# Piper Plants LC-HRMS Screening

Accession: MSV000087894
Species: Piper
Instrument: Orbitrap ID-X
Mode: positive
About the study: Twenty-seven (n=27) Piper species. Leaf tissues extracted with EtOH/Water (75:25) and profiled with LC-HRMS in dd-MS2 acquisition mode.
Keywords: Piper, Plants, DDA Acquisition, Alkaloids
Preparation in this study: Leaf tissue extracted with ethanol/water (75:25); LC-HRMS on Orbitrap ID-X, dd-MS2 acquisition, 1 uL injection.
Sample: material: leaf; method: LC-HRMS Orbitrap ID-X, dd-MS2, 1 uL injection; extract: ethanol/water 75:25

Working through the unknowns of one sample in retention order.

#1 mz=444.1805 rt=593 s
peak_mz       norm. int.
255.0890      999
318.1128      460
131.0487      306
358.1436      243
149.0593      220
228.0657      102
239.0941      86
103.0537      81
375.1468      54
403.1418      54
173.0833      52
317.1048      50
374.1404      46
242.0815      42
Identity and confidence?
Candidate ion formulas, none certain: C27H26NO5+ 0.87. If C27H26NO5+: peaks explained: 358.1436 C23H20NO3+, 318.1128 C20H16NO3+, 242.0815 C14H12NO3+, 228.0657 C13H10NO3+, 149.0593 C9H9O2+, 131.0487 C9H7O+, 103.0537 C8H7+. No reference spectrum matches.

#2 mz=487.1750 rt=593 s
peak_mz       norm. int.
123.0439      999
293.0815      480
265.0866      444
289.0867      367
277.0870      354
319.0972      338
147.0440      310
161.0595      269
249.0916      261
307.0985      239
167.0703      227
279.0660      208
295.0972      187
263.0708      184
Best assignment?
Likely calcium adduct ion: CaC17H37NO10S+.

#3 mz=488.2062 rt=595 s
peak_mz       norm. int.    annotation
123.0438      999           C7H7O2+
149.0596      135           C9H9O2+
161.0598      119           C10H9O2+
131.0490      117           C9H7O+
173.0597      93            C11H9O2+
175.0754      82            C11H11O2+
269.0814      67
139.0392      60            C7H7O3+
93.0694       53            C7H9+
167.0705      51            C9H11O3+
187.0754      48            C12H11O2+
389.1227      47
211.0971      46
151.0754      45            C9H11O2+
Which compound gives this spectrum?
Tentative composition C29H30NO6+.

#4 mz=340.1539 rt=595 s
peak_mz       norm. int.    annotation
249.1151      999           C17H15NO+•
280.1100      455
264.1143      403           C18H16O2+•
265.1107      349
263.1068      271           C18H15O2+ (C2H7NO2 lost)
295.1331      244           C19H19O3+ (CH3NO lost)
72.0440       189           C3H6NO+
265.0846      180           C17H13O3+ (C3H9NO lost)
250.0870      174
293.1051      165
277.1100      145           C18H15NO2+•
221.0962      142           C16H13O+ (C4H9NO3 lost)
248.0828      137           C17H12O2+•
232.0887      123           C17H12O+•
What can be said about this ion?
Tentative composition C20H22NO4+.

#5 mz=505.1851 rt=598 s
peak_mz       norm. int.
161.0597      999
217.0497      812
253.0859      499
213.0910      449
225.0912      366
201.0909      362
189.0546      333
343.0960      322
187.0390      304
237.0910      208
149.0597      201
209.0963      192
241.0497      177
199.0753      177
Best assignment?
Likely calcium adduct ion: CaC15H37N4O10S+.

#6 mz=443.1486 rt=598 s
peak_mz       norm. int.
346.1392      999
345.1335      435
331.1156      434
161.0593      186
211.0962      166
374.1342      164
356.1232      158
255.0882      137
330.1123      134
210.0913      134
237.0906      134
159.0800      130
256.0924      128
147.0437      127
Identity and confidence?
Likely calcium adduct ion: CaC15H33NO9S+.

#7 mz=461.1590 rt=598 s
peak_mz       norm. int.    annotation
161.0598      999           C10H9O2+
217.0502      996
123.0439      757           C7H7O2+
189.0550      477           C11H9O3+
149.0597      347           C9H9O2+
131.0492      341           C9H7O+
175.0756      243           C11H11O2+
147.0439      236           C9H7O2+
201.0912      233           C13H13O2+
253.0863      201           C16H13O3+
145.0648      199           C10H9O+
255.0653      186           C15H11O4+
237.0921      169
187.0758      161           C12H11O2+
What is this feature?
Likely formula C27H24O7 ([M+H]+, ion C27H25O7+).

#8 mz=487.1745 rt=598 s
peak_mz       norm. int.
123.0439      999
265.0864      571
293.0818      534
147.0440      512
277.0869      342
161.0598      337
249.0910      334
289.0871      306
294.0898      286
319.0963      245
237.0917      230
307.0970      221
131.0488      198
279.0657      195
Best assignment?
Likely calcium adduct ion: CaC17H37NO10S+.

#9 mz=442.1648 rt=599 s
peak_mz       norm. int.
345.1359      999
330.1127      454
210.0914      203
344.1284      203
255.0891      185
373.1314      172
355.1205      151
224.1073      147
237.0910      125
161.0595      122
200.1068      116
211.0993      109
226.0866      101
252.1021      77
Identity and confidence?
Candidate ion formulas, none certain: C19H28N3O7S+ 0.12. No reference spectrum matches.

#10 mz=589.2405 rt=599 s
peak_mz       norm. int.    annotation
350.1117      999           C19H19NaO5+•
335.0884      291           C18H16NaO5+
186.0645      228           C10H11NaO2+•
187.0361      189           C9H8NaO3+
589.2393      167           precursor
217.0831      73            C11H14NaO3+
Best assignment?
Likely formula C32H38O9 ([M+Na]+, ion C32H38NaO9+).

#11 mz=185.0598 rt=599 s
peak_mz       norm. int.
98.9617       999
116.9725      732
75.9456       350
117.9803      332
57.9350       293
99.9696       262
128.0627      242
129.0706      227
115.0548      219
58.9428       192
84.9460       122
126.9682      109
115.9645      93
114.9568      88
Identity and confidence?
Tentative composition C12H9O2+. This spectrum alone may not be enough to confirm it. Much of the strong signal is not assigned to this ion.

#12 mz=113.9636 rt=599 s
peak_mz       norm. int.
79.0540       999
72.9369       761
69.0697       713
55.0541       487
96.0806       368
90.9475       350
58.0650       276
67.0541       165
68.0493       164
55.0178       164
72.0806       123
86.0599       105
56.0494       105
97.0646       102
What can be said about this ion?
No confident formula. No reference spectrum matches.

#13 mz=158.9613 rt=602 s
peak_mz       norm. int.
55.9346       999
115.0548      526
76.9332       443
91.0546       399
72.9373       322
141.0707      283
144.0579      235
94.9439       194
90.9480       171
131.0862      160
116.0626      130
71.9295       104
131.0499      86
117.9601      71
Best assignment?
Reads as inorganic or metal-containing ion. This scan alone may not settle the call.

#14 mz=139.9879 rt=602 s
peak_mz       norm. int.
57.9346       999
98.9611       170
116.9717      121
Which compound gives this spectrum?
Reads as inorganic or metal-containing ion.

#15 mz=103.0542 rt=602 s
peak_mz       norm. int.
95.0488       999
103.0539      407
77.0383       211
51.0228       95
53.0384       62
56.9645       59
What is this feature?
The ion is C8H7+. Much of the strong signal is not assigned to this ion.
